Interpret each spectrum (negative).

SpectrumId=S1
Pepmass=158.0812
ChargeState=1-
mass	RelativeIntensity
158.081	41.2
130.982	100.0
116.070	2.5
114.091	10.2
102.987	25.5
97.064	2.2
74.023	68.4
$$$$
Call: Likely formula C7H13NO3 ([M-H]-, ion C7H12NO3-). Much of the strong signal is not assigned to this ion. RT = 5.3 min Energy setting: 30.

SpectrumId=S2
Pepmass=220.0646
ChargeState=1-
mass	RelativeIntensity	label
220.065	100.0	precursor
176.074	10.7	C7H14NO2S- (loss of CO2)
176.033	7.5
172.957	11.4
172.061	33.3	C7H10NO4- (loss of CH4S)
167.834	7.4
134.036	7.9
128.070	50.3	C6H10NO2- (loss of C2H4O2S)
121.028	9.0	C7H5O2- (loss of CH9NO2S)
94.923	32.4
92.926	39.6
88.038	8.5	C3H6NO2-
50.970	5.9
$$$$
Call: Likely formula C8H15NO4S ([M-H]-, ion C8H14NO4S-). This scan alone may not settle the call. RT = 5.3 min Energy setting: 30.
Structure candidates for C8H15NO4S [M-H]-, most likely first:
2-(1-carboxyethylamino)-4-methylsulfanylbutanoic acid, CSCCC(NC(C)C(=O)O)C(=O)O: 0.19
N-lactoyl-Methionine, CSCCC(NC(=O)C(C)O)C(=O)O: 0.07
not listed: 0.74

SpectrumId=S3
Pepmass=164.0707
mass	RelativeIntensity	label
164.070	76.5	precursor
148.048	5.2
147.044	91.9	C9H7O2- (loss of NH3)
121.028	4.1	C7H5O2- (loss of C2H5N)
120.900	100.0
120.044	4.8	C7H6NO- (loss of C2H4O)
118.903	10.3
75.007	9.1
72.008	25.1	C2H2NO2- (loss of C7H8)
$$$$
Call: Ion formula probably C9H10NO2-. The call may need more than this one scan. RT = 5.3 min Energy setting: 30.
Structure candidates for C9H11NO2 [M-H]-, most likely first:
Phenylalanine, NC(Cc1ccccc1)C(=O)O: 0.55
not listed: 0.45

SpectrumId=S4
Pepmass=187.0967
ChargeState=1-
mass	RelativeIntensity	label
187.096	72.9	precursor
144.101	7.1
142.086	6.1
125.096	100.0	C8H13O- (loss of CH2O3)
118.987	3.9
116.927	5.6
116.049	4.9
99.924	19.1
82.975	4.8
65.005	3.8
59.012	6.5	C2H3O2-
57.033	4.4	C3H5O-
$$$$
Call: [M-H]- of C9H16O4; best candidate, uncertain: Azelaic acid, O=C(O)CCCCCCCC(=O)O. RT = 5.4 min Energy setting: 30.
Structure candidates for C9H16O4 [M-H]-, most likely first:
Azelaic acid, O=C(O)CCCCCCCC(=O)O: 0.53
3-ethylheptanedioic acid, CCC(CCCC(=O)O)CC(=O)O: 0.06
3,4-dimethylheptanedioic acid, CC(CCC(=O)O)C(C)CC(=O)O: 0.05
not listed: 0.36

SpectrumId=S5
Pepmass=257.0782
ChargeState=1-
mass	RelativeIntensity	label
257.080	13.7
238.869	12.1
171.198	9.9
167.045	43.3	C7H7N2O3- (loss of C3H6O3)
125.034	100.0	C5H5N2O2-
124.039	52.3	C6H6NO2-
96.902	8.6
93.129	7.4
82.952	11.9
56.064	8.3
$$$$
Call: [M-H]- of C10H14N2O6; best candidate, uncertain: 5-Methyluridine, Cc1cn(C2OC(CO)C(O)C2O)c(=O)[nH]c1=O. Likely class: Pyrimidine nucleosides. This scan alone may not settle the call. RT = 5.4 min Energy setting: 30.
Structure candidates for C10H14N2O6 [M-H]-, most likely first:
5-Methyluridine, Cc1cn(C2OC(CO)C(O)C2O)c(=O)[nH]c1=O: 0.53
Cc1cn(C2OCC(O)(CO)C2O)c(=O)[nH]c1=O: 0.04
Cc1cn(C2(O)COC(CO)C2O)c(=O)[nH]c1=O: 0.03
5-methyl-1-(3,4,5-trihydroxyoxan-2-yl)pyrimidine-2,4-dione, Cc1cn(C2OCC(O)C(O)C2O)c(=O)[nH]c1=O: 0.03
Cc1c(C2OC(CO)C(O)C2O)[nH]c(=O)[nH]c1=O: 0.03
not listed: 0.34

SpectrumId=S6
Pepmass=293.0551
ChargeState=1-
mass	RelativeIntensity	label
257.079	40.5
254.203	10.6
237.737	8.3
208.977	9.6
173.972	100.0
169.817	9.5
164.071	61.4	C9H10NO2-
156.015	10.0
127.965	10.6
125.035	15.6
53.021	6.9
$$$$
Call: Ion formula probably C10H14ClN2O6-. Another ion of the same compound would help confirm this. RT = 5.4 min Energy setting: 30.

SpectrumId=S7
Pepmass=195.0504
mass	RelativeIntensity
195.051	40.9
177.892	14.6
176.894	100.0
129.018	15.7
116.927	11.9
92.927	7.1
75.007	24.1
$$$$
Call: Ion formula C6H11O7-; adduct and structure open. The spectrum may be mixed. RT = 5.5 min Energy setting: 30.

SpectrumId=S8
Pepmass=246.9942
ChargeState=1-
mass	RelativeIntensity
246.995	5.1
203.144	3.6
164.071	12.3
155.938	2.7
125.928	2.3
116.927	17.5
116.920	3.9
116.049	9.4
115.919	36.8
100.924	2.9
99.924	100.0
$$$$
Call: Reads as inorganic or metal-containing ion. RT = 5.5 min Energy setting: 30.

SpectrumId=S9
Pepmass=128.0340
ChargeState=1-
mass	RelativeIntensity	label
128.034	100.0	precursor
101.023	1.4	C4H5O3- (loss of HCN)
85.028	3.5	C4H5O2- (loss of HNCO)
84.044	1.2	C4H6NO- (loss of CO2)
82.028	2.1	C4H4NO- (loss of CH2O2)
57.033	0.5	C3H5O- (loss of C2HNO2)
55.017	0.5	C3H3O- (loss of C2H3NO2)
$$$$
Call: Ion formula probably C5H6NO3-. This scan alone may not settle the call. RT = 5.6 min Energy setting: 30.

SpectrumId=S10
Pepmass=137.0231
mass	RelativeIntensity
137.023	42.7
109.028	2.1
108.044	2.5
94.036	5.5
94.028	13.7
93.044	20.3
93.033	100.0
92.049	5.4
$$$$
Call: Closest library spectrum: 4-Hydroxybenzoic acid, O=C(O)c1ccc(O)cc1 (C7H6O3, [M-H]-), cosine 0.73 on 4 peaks; too weak to name it. Ranked ion formulas (unconfirmed): C7H5O3- 0.88. If right, neutral C7H6O3, [M-H]-. Losses from the precursor: CO2 to 93.033. The spectrum may be mixed. RT = 5.6 min Energy setting: 30.

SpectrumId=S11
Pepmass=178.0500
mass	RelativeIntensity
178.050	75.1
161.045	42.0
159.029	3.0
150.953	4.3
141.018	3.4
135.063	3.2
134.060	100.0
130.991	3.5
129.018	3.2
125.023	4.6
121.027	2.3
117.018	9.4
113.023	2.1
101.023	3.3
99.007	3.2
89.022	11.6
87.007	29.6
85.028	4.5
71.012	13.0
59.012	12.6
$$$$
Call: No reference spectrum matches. Formula: undetermined. Losses from the precursor: CO2 to 134.060. Fragments with one fitting formula: 71.012 C3H3O2-, 59.012 C2H3O2-. RT = 5.7 min Energy setting: 30.

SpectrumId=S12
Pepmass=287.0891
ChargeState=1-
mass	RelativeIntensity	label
271.056	5.4	C10H11N2O7- (loss of CH4)
241.083	100.0	C10H13N2O5- (loss of CH2O2)
232.925	19.7
125.034	5.1	C5H5N2O2-
$$$$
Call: Ion formula C11H15N2O7-; adduct and structure open. This scan alone may not settle the call. RT = 5.7 min Energy setting: 30.

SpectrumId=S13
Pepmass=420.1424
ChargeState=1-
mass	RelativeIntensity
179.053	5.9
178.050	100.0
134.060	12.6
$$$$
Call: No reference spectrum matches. Ranked ion formulas (unconfirmed): C24H22NO6- 0.49; C16H26N3O8S- 0.30. RT = 5.8 min Energy setting: 30.

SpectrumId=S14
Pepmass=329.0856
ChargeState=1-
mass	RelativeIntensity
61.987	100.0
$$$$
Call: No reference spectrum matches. Ranked ion formulas (unconfirmed): C13H12F3N4O3- 0.40. RT = 5.8 min Energy setting: 30.

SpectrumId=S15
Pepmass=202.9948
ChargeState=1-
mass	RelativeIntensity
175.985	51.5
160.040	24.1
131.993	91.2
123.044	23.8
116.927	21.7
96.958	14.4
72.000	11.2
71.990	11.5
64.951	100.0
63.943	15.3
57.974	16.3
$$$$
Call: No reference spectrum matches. Ranked ion formulas (unconfirmed): C6H7N2O2S2- 0.88. If right, neutral C6H8N2O2S2, [M-H]-. Under C6H7N2O2S2-: fragment formulas: 175.985 C5H6NO2S2-, 131.993 C4H6NS2-, 71.990 C2H2NS-, 64.951 HS2-, 57.974 CNS-. RT = 5.8 min Energy setting: 30.

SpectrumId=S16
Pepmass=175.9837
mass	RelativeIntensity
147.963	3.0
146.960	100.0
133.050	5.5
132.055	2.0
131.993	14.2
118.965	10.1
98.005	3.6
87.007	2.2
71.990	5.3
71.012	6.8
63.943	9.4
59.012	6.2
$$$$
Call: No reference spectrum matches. Formula: undetermined. Losses from the precursor: CO2 to 131.993. Fragments with one fitting formula: 71.012 C3H3O2-, 59.012 C2H3O2-. RT = 5.8 min Energy setting: 30.

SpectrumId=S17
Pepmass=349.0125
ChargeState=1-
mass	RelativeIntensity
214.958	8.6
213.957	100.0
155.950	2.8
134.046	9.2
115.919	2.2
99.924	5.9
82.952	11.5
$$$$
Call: Reads as inorganic or metal-containing ion. RT = 5.8 min Energy setting: 30.

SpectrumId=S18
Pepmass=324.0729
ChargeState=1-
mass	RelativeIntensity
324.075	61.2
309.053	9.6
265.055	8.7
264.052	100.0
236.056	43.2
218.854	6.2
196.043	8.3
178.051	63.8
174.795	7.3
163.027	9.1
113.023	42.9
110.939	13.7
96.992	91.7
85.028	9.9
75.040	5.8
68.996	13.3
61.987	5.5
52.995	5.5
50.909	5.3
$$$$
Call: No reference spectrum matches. Ranked ion formulas (unconfirmed): C11H20NO6P2- 0.14. Losses from the precursor: C2H4O2 to 264.052. RT = 6.0 min Energy setting: 30.

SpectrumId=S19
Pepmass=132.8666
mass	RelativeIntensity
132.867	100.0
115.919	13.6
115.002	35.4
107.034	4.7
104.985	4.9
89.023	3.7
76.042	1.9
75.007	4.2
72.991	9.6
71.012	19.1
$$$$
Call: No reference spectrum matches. Formula: undetermined. The spectrum may be mixed. RT = 6.0 min Energy setting: 30.

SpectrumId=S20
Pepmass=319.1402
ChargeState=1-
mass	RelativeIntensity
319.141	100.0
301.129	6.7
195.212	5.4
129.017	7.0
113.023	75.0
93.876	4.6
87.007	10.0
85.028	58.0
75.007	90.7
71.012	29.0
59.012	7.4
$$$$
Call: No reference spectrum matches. Ranked ion formulas (unconfirmed): C14H23O8- 0.57; C15H19N4O4- 0.12. If right, neutral C14H24O8, [M-H]-. Under C14H23O8-: peaks explained: 301.129 C14H21O7-, 129.017 C5H5O4-, 113.023 C5H5O3-, 87.007 C3H3O3-, 85.028 C4H5O2-, 75.007 C2H3O3-, 71.012 C3H3O2-, 59.012 C2H3O2-. RT = 6.2 min Energy setting: 30.

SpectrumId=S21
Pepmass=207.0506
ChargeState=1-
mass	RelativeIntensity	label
161.044	100.0	C6H9O5- (loss of CH2O2)
133.049	10.0	C5H9O4- (loss of C2H2O3)
96.398	7.5
92.675	7.7
84.822	7.2
76.509	7.4
73.028	42.0	C3H5O2-
66.331	7.9
60.612	7.0
50.166	6.8
$$$$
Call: Ion formula C7H11O7-; adduct and structure open. RT = 6.3 min Energy setting: 30.

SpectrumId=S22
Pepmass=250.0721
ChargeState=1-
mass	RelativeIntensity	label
250.073	20.9
206.082	89.1	C11H12NO3- (loss of CO2)
191.910	5.5
191.058	39.3
190.049	9.2	C10H8NO3- (loss of C2H4O2)
177.055	33.4	C10H9O3- (loss of C2H3NO2)
163.063	61.9
149.060	46.5	C9H9O2-
148.051	9.4
134.036	100.0
120.056	4.9
100.003	44.8	C3H2NO3-
74.023	8.2	C2H4NO2-
65.996	3.9
$$$$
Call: [M-H]- of C12H13NO5; best candidate, uncertain: N-feruloylglycine, COc1cc(C=CC(=O)NCC(=O)O)ccc1O. Likely class: Carboxylic acids and derivatives. RT = 6.3 min Energy setting: 30.
Structure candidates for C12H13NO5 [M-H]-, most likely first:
N-feruloylglycine, COc1cc(C=CC(=O)NCC(=O)O)ccc1O: 0.53
not listed: 0.47

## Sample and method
Organism: Mus musculus
Mass spectrometer: Thermo Q Exactive Orbitrap
Study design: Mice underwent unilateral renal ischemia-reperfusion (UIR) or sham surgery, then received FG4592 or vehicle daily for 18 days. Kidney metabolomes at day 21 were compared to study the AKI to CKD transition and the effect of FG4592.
Time: day 21 after surgery
Method: negative mode
Material: kidney
Treatment: unilateral ischemia-reperfusion (UIR)
Strain: C57BL/6
Study: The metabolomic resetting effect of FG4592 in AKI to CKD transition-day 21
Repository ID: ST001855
